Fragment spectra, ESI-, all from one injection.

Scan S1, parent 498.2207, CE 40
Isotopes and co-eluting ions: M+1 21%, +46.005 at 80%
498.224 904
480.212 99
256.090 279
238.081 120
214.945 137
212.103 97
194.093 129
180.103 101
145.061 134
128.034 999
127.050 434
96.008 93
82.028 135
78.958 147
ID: Low-mass fragments fit 128.034 C5H6NO3-. Ranked ion formulas (unconfirmed): C26H32N3O7-, score 0.10. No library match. It comes off at 3.0 min.

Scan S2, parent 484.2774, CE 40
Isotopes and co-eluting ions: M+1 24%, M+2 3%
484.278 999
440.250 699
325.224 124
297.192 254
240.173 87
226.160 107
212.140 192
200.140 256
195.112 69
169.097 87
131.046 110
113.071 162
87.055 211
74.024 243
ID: Low-mass fragments fit 113.071 C5H9N2O-, 87.055 C3H7N2O-, 74.024 C2H4NO2-. Often a marker: 74.024 (glycinate); isomers are possible. Ranked ion formulas (unconfirmed): C22H38N5O7-, score 0.13. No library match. It comes off at 3.0 min.

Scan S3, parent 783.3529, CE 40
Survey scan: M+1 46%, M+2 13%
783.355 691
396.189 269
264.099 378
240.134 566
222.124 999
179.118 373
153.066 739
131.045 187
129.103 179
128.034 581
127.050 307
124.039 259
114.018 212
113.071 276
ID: Low-mass fragments fit 128.034 C5H6NO3-, 114.018 C4H4NO3-, 113.071 C5H9N2O-. Formula: undetermined. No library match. It comes off at 3.0 min.
